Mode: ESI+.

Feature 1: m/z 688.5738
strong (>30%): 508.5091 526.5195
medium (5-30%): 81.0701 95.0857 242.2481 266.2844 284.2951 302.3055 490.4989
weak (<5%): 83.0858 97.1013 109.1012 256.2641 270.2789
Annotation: A weak lead: HexCer 33:0;O2, C39H77NO8, [M+H]+. tR 9.7 min.
Peak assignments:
- 81.0701 C6H9+
- 95.0857 C7H11+
- 109.1012 C8H13+
- 242.2481 C15H32NO+
- 266.2844 C18H36N+
- 284.2951 C18H38NO+
- 302.3055 C18H40NO2+
- 490.4989 C33H64NO+
- 508.5091 C33H66NO2+
- 526.5195 C33H68NO3+

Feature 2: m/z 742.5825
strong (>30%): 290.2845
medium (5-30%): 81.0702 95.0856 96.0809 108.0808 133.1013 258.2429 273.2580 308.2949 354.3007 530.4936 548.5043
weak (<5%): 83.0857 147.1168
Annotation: Probably HexCer 36:2;O3, C42H79NO9, as [M+H]+. tR 9.7 min.
Peak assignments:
- 81.0702 C6H9+
- 83.0857 C6H11+
- 95.0856 C7H11+
- 96.0809 C6H10N+
- 108.0808 C7H10N+
- 133.1013 C10H13+
- 147.1168 C11H15+
- 258.2429 C15H32NO2+
- 273.2580 C20H33+
- 290.2845 C20H36N+
- 308.2949 C20H38NO+
- 354.3007 C21H40NO3+
- 530.4936 C35H64NO2+
- 548.5043 C35H66NO3+

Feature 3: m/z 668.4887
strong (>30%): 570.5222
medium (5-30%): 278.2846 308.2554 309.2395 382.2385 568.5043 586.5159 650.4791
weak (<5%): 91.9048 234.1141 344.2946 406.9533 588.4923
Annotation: C36H71NNaO6S+; most likely C36H71NO6S as [M+Na]+. No structure assigned. Class: Fatty Acyls. This ion alone may not settle the call. tR 9.7 min.
Peak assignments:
- 278.2846 C19H36N+
- 308.2554 C17H35NNaO2+
- 309.2395 C17H34NaO3+
- 382.2385 C19H37NNaO3S+
- 570.5222 C36H69NNaO2+
- 586.5159 C36H69NNaO3+
- 650.4791 C36H69NNaO5S+

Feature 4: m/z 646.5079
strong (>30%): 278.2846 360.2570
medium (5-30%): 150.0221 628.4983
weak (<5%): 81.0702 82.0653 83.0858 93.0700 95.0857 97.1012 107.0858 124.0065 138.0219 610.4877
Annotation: C36H72NO6S+; most likely C36H71NO6S as [M+H]+. No structure assigned. Class: Fatty Acyls. tR 9.7 min.
Peak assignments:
- 82.0653 C5H8N+
- 124.0065 C2H6NO3S+
- 150.0221 C4H8NO3S+
- 278.2846 C19H36N+
- 360.2570 C19H38NO3S+
- 628.4983 C36H70NO5S+
Ranked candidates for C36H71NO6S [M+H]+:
- CCCCCCCCCCCCCCC=CC(O)C(CS(=O)(=O)O)NC(=O)C(O)CCCCCCCCCCCCCCC, p=0.17
- CC(C)CCCCCCCCCCCC=CC(O)C(CS(=O)(=O)O)NC(=O)CC(O)CCCCCCCCCCCC(C)C (in silico), p=0.16
- not listed, p=0.67

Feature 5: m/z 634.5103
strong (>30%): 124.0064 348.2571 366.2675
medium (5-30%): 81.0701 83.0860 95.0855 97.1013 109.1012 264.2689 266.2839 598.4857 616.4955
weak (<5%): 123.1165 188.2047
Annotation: Best ion formula, uncertain: C35H72NO6S+. Class: Fatty Acyls. tR 9.7 min.
Peak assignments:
- 81.0701 C6H9+
- 83.0860 C6H11+
- 95.0855 C7H11+
- 97.1013 C7H13+
- 109.1012 C8H13+
- 124.0064 C2H6NO3S+
- 264.2689 C18H34N+
- 266.2839 C18H36N+
- 348.2571 C18H38NO3S+
- 366.2675 C18H40NO4S+
- 598.4857 C35H68NO4S+
- 616.4955 C35H70NO5S+

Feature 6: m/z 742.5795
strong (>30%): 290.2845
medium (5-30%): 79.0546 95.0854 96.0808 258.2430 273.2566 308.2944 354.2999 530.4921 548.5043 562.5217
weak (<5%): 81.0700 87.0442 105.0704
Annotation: Probably HexCer 36:2;O3, C42H79NO9, as [M+H]+. tR 9.8 min.
Peak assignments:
- 79.0546 C6H7+
- 81.0700 C6H9+
- 87.0442 C4H7O2+
- 95.0854 C7H11+
- 96.0808 C6H10N+
- 105.0704 C8H9+
- 258.2430 C15H32NO2+
- 290.2845 C20H36N+
- 308.2944 C20H38NO+
- 354.2999 C21H40NO3+
- 530.4921 C35H64NO2+
- 548.5043 C35H66NO3+
- 562.5217 C36H68NO3+

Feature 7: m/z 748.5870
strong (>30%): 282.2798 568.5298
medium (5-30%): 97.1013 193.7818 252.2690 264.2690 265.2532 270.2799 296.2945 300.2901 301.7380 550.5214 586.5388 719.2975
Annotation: Probably PC 33:0, C41H82NO8P, as [M+H]+. This scan alone may not settle the call. tR 9.8 min.
Peak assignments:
- 97.1013 C7H13+
- 252.2690 C17H34N+
- 264.2690 C18H34N+
- 265.2532 C18H33O+
- 270.2799 C17H36NO+
- 282.2798 C18H36NO+
- 296.2945 C19H38NO+
- 300.2901 C18H38NO2+
- 550.5214 C35H68NO3+
- 568.5298 C35H70NO4+
- 586.5388 C35H72NO5+

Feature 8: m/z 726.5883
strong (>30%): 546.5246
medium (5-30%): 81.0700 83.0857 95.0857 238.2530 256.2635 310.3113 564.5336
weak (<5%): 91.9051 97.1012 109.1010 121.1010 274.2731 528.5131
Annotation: Probably HexCer 36:2;O2, C42H79NO8, as [M+H]+. tR 9.8 min.
Peak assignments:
- 81.0700 C6H9+
- 83.0857 C6H11+
- 95.0857 C7H11+
- 109.1010 C8H13+
- 238.2530 C16H32N+
- 256.2635 C16H34NO+
- 310.3113 C20H40NO+
- 546.5246 C36H68NO2+
- 564.5336 C36H70NO3+

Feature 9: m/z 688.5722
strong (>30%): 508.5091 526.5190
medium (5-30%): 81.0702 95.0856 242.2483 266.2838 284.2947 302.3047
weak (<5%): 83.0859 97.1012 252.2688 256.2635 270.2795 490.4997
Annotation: A weak lead: HexCer 33:0;O2, C39H77NO8, [M+H]+. tR 9.8 min.
Peak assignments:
- 81.0702 C6H9+
- 95.0856 C7H11+
- 242.2483 C15H32NO+
- 266.2838 C18H36N+
- 270.2795 C17H36NO+
- 284.2947 C18H38NO+
- 302.3047 C18H40NO2+
- 490.4997 C33H64NO+
- 508.5091 C33H66NO2+
- 526.5190 C33H68NO3+

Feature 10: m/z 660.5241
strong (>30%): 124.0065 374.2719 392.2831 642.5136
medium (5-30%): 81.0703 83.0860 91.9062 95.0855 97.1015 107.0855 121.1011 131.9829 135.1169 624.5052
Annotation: Best ion formula, uncertain: C37H74NO6S+. tR 9.8 min.
Peak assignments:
- 81.0703 C6H9+
- 83.0860 C6H11+
- 95.0855 C7H11+
- 97.1015 C7H13+
- 107.0855 C8H11+
- 124.0065 C2H6NO3S+
- 135.1169 C10H15+
- 374.2719 C20H40NO3S+
- 392.2831 C20H42NO4S+
- 624.5052 C37H70NO4S+
- 642.5136 C37H72NO5S+
Ranked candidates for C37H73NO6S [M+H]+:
- CCCCCCCCCCCCCCCC=CC(O)C(CS(=O)(=O)O)NC(=O)C(O)CCCCCCCCCCCCCCC, p=0.09
- CC(C)CCCCCCCCCCCCC=CC(O)C(CS(=O)(=O)O)NC(=O)CC(O)CCCCCCCCCCCC(C)C (in silico), p=0.04
- not listed, p=0.87

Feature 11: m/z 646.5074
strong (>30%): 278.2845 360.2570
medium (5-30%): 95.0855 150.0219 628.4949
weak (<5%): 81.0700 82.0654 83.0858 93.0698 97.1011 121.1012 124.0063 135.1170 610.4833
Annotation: C36H72NO6S+; most likely C36H71NO6S as [M+H]+. No structure assigned. Class: Fatty Acyls. tR 9.8 min.
Peak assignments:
- 95.0855 C7H11+
- 124.0063 C2H6NO3S+
- 150.0219 C4H8NO3S+
- 278.2845 C19H36N+
- 360.2570 C19H38NO3S+
- 628.4949 C36H70NO5S+
Ranked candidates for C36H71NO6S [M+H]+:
- CCCCCCCCCCCCCCC=CC(O)C(CS(=O)(=O)O)NC(=O)C(O)CCCCCCCCCCCCCCC, p=0.17
- CC(C)CCCCCCCCCCCC=CC(O)C(CS(=O)(=O)O)NC(=O)CC(O)CCCCCCCCCCCC(C)C (in silico), p=0.16
- not listed, p=0.67

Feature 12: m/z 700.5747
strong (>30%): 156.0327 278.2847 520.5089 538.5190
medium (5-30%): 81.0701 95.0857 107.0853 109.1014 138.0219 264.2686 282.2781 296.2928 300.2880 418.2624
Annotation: C40H78NO8+; most likely C40H77NO8 as [M+H]+. No structure assigned. Class: Sphingolipids. tR 9.8 min.
Peak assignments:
- 81.0701 C6H9+
- 95.0857 C7H11+
- 107.0853 C8H11+
- 109.1014 C8H13+
- 264.2686 C18H34N+
- 278.2847 C19H36N+
- 282.2781 C18H36NO+
- 520.5089 C34H66NO2+
- 538.5190 C34H68NO3+

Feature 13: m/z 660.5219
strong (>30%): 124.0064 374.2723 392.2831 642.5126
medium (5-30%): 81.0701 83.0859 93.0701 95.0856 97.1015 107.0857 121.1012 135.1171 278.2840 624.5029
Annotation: Best ion formula, uncertain: C37H74NO6S+. tR 9.9 min.
Peak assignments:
- 81.0701 C6H9+
- 83.0859 C6H11+
- 93.0701 C7H9+
- 95.0856 C7H11+
- 97.1015 C7H13+
- 107.0857 C8H11+
- 124.0064 C2H6NO3S+
- 135.1171 C10H15+
- 278.2840 C19H36N+
- 374.2723 C20H40NO3S+
- 392.2831 C20H42NO4S+
- 624.5029 C37H70NO4S+
- 642.5126 C37H72NO5S+
Ranked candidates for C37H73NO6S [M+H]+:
- CCCCCCCCCCCCCCCC=CC(O)C(CS(=O)(=O)O)NC(=O)C(O)CCCCCCCCCCCCCCC, p=0.09
- CC(C)CCCCCCCCCCCCC=CC(O)C(CS(=O)(=O)O)NC(=O)CC(O)CCCCCCCCCCCC(C)C (in silico), p=0.04
- not listed, p=0.87

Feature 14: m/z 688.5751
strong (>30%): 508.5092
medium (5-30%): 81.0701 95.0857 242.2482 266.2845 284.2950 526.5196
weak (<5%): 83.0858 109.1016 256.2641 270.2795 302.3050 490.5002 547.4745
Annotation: A weak lead: HexCer 33:0;O2, C39H77NO8, [M+H]+. tR 9.9 min.
Peak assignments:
- 81.0701 C6H9+
- 83.0858 C6H11+
- 95.0857 C7H11+
- 242.2482 C15H32NO+
- 266.2845 C18H36N+
- 270.2795 C17H36NO+
- 284.2950 C18H38NO+
- 302.3050 C18H40NO2+
- 490.5002 C33H64NO+
- 508.5092 C33H66NO2+
- 526.5196 C33H68NO3+

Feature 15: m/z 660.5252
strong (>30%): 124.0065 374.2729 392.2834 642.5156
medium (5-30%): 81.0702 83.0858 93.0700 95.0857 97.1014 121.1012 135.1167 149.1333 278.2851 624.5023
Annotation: Best ion formula, uncertain: C37H74NO6S+. tR 9.9 min.
Peak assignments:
- 81.0702 C6H9+
- 83.0858 C6H11+
- 93.0700 C7H9+
- 95.0857 C7H11+
- 97.1014 C7H13+
- 124.0065 C2H6NO3S+
- 135.1167 C10H15+
- 149.1333 C11H17+
- 278.2851 C19H36N+
- 374.2729 C20H40NO3S+
- 392.2834 C20H42NO4S+
- 624.5023 C37H70NO4S+
- 642.5156 C37H72NO5S+
Ranked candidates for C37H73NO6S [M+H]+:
- CCCCCCCCCCCCCCCC=CC(O)C(CS(=O)(=O)O)NC(=O)C(O)CCCCCCCCCCCCCCC, p=0.09
- CC(C)CCCCCCCCCCCCC=CC(O)C(CS(=O)(=O)O)NC(=O)CC(O)CCCCCCCCCCCC(C)C (in silico), p=0.04
- not listed, p=0.87

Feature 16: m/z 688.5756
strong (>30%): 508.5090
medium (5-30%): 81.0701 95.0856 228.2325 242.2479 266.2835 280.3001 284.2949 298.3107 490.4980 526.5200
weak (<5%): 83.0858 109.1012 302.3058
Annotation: A weak lead: HexCer 33:0;O2, C39H77NO8, [M+H]+. tR 10.0 min.
Peak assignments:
- 81.0701 C6H9+
- 95.0856 C7H11+
- 228.2325 C14H30NO+
- 242.2479 C15H32NO+
- 266.2835 C18H36N+
- 280.3001 C19H38N+
- 284.2949 C18H38NO+
- 298.3107 C19H40NO+
- 490.4980 C33H64NO+
- 508.5090 C33H66NO2+
- 526.5200 C33H68NO3+

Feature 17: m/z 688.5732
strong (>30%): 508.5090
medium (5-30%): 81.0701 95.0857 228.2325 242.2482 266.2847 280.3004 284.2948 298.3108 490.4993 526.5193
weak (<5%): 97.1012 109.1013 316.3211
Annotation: A weak lead: HexCer 33:0;O2, C39H77NO8, [M+H]+. tR 10.0 min.
Peak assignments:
- 81.0701 C6H9+
- 95.0857 C7H11+
- 109.1013 C8H13+
- 228.2325 C14H30NO+
- 242.2482 C15H32NO+
- 266.2847 C18H36N+
- 280.3004 C19H38N+
- 284.2948 C18H38NO+
- 298.3108 C19H40NO+
- 490.4993 C33H64NO+
- 508.5090 C33H66NO2+
- 526.5193 C33H68NO3+

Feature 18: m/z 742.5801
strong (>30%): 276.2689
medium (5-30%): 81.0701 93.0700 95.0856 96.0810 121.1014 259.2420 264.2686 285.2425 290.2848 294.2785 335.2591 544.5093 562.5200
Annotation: Probably HexCer 36:2;O3, C42H79NO9, as [M+H]+. tR 10.0 min.
Peak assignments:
- 81.0701 C6H9+
- 93.0700 C7H9+
- 95.0856 C7H11+
- 96.0810 C6H10N+
- 259.2420 C19H31+
- 264.2686 C18H34N+
- 276.2689 C19H34N+
- 285.2425 C17H33O3+
- 290.2848 C20H36N+
- 294.2785 C19H36NO+
- 335.2591 C21H35O3+
- 544.5093 C36H66NO2+
- 562.5200 C36H68NO3+

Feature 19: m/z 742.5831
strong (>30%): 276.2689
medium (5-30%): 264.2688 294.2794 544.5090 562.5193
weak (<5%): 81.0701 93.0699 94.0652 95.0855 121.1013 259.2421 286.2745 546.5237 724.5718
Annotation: Probably HexCer 36:2;O3, C42H79NO9, as [M+H]+. tR 10.1 min.
Peak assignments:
- 264.2688 C18H34N+
- 276.2689 C19H34N+
- 286.2745 C17H36NO2+
- 294.2794 C19H36NO+
- 544.5090 C36H66NO2+
- 562.5193 C36H68NO3+

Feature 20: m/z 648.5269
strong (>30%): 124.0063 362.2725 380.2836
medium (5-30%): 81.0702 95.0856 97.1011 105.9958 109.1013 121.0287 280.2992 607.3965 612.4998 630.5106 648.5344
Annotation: Best ion formula, uncertain: C36H74NO6S+. This scan alone may not settle the call. tR 10.1 min.
Peak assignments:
- 81.0702 C6H9+
- 95.0856 C7H11+
- 97.1011 C7H13+
- 105.9958 C2H4NO2S+
- 109.1013 C8H13+
- 121.0287 C7H5O2+
- 124.0063 C2H6NO3S+
- 280.2992 C19H38N+
- 362.2725 C19H40NO3S+
- 380.2836 C19H42NO4S+
- 612.4998 C36H70NO4S+
- 630.5106 C36H72NO5S+
Ranked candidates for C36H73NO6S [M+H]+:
- CCCCCCCCCCCCCCCCC(O)C(=O)NC(CS(=O)(=O)O)C(O)CCCCCCCCCCCCCCC, p=0.24
- not listed, p=0.76

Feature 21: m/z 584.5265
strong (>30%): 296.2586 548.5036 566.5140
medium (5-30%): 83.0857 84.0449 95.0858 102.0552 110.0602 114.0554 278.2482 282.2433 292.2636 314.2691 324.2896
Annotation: A weak lead: Cer 35:1;O4, C35H69NO5, [M+H]+. tR 10.1 min.
Peak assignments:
- 83.0857 C6H11+
- 84.0449 C4H6NO+
- 95.0858 C7H11+
- 102.0552 C4H8NO2+
- 110.0602 C6H8NO+
- 114.0554 C5H8NO2+
- 278.2482 C18H32NO+
- 282.2433 C17H32NO2+
- 292.2636 C19H34NO+
- 296.2586 C18H34NO2+
- 314.2691 C18H36NO3+
- 324.2896 C20H38NO2+
- 548.5036 C35H66NO3+
- 566.5140 C35H68NO4+

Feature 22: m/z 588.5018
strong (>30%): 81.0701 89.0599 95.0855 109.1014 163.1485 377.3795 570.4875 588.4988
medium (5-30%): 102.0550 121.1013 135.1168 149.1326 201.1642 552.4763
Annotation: C37H66NO4+; most likely C37H65NO4 as [M+H]+. No structure assigned. Class: Prenol lipids. tR 10.1 min.
Peak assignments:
- 81.0701 C6H9+
- 95.0855 C7H11+
- 102.0550 C4H8NO2+
- 109.1014 C8H13+
- 135.1168 C10H15+
- 149.1326 C11H17+
- 163.1485 C12H19+
- 201.1642 C15H21+
- 377.3795 C26H49O+
- 552.4763 C37H62NO2+
- 570.4875 C37H64NO3+
- 588.4988 precursor
Ranked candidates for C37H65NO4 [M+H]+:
- CC(=O)NCC(O)C(O)C(O)CCC(C)C1CCC2(C)C1CCC1(C)C2CCC2C3(C)CCCC(C)(C)C3CCC21C (in silico), p=0.15
- CC(=O)OC(CN)C(O)C(O)CCC(C)C1CCC2(C)C1CCC1(C)C2CCC2C3(C)CCCC(C)(C)C3CCC21C, p=0.07
- not listed, p=0.78

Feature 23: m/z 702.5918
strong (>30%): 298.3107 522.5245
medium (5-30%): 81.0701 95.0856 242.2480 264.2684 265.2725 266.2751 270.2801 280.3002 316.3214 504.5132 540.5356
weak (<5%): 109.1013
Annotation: A weak lead: HexCer 34:0;O2, C40H79NO8, [M+H]+. tR 10.1 min.
Peak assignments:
- 81.0701 C6H9+
- 95.0856 C7H11+
- 109.1013 C8H13+
- 242.2480 C15H32NO+
- 264.2684 C18H34N+
- 270.2801 C17H36NO+
- 280.3002 C19H38N+
- 298.3107 C19H40NO+
- 316.3214 C19H42NO2+
- 504.5132 C34H66NO+
- 522.5245 C34H68NO2+
- 540.5356 C34H70NO3+

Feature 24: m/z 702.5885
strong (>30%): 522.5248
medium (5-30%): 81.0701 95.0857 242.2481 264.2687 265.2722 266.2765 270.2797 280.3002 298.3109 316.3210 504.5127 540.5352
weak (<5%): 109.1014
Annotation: A weak lead: HexCer 34:0;O2, C40H79NO8, [M+H]+. tR 10.2 min.
Peak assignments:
- 81.0701 C6H9+
- 95.0857 C7H11+
- 109.1014 C8H13+
- 242.2481 C15H32NO+
- 264.2687 C18H34N+
- 270.2797 C17H36NO+
- 280.3002 C19H38N+
- 298.3109 C19H40NO+
- 316.3210 C19H42NO2+
- 504.5127 C34H66NO+
- 522.5248 C34H68NO2+
- 540.5352 C34H70NO3+

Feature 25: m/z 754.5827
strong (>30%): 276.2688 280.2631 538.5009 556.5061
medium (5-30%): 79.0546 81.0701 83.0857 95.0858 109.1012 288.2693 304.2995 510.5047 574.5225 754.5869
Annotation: C43H80NO9+; most likely C43H79NO9 as [M+H]+. No structure assigned. tR 10.2 min.
Peak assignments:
- 79.0546 C6H7+
- 81.0701 C6H9+
- 83.0857 C6H11+
- 95.0858 C7H11+
- 109.1012 C8H13+
- 276.2688 C19H34N+
- 280.2631 C18H34NO+
- 288.2693 C20H34N+
- 304.2995 C21H38N+
- 510.5047 C36H64N+
- 574.5225 C37H68NO3+
- 754.5869 precursor

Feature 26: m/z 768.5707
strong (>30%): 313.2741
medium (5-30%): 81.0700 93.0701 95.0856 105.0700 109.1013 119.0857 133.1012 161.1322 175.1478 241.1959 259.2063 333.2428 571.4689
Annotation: Low-mass fragments fit 161.1322 C12H17+, 133.1012 C10H13+, 119.0857 C9H11+, 109.1013 C8H13+, 105.0700 C8H9+, 95.0856 C7H11+, 93.0701 C7H9+, 81.0700 C6H9+. tR 10.3 min.

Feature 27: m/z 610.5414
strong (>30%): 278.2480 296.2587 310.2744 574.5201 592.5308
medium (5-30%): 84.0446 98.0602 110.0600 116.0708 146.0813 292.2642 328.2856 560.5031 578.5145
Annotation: C37H72NO5+; most likely C37H71NO5 as [M+H]+. No structure assigned. tR 10.4 min.
Peak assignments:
- 84.0446 C4H6NO+
- 98.0602 C5H8NO+
- 110.0600 C6H8NO+
- 116.0708 C5H10NO2+
- 146.0813 C6H12NO3+
- 278.2480 C18H32NO+
- 292.2642 C19H34NO+
- 296.2587 C18H34NO2+
- 310.2744 C19H36NO2+
- 328.2856 C19H38NO3+
- 560.5031 C36H66NO3+
- 574.5201 C37H68NO3+
- 578.5145 C36H68NO4+
- 592.5308 C37H70NO4+

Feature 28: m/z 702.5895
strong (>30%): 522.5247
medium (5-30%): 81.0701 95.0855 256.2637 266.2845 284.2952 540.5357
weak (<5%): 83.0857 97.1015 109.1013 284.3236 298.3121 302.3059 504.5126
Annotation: A weak lead: HexCer 34:0;O2, C40H79NO8, [M+H]+. tR 10.5 min.
Peak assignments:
- 81.0701 C6H9+
- 83.0857 C6H11+
- 95.0855 C7H11+
- 109.1013 C8H13+
- 256.2637 C16H34NO+
- 266.2845 C18H36N+
- 284.2952 C18H38NO+
- 302.3059 C18H40NO2+
- 504.5126 C34H66NO+
- 522.5247 C34H68NO2+
- 540.5357 C34H70NO3+

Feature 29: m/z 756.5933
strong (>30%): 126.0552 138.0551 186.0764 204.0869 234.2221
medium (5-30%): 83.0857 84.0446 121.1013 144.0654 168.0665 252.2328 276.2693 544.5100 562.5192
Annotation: Low-mass fragments fit 168.0665 C8H10NO3+, 144.0654 C6H10NO3+, 138.0551 C7H8NO2+, 126.0552 C6H8NO2+, 84.0446 C4H6NO+, 83.0857 C6H11+. Candidate ion formulas, none certain: C43H83NO7P+ (score 0.46, explains 100%). tR 10.5 min.

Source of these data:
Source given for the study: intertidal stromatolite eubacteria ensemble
MS platform: Q Exactive
Preparation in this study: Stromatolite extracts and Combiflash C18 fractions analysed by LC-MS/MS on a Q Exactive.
Setting: intertidal pool
Project: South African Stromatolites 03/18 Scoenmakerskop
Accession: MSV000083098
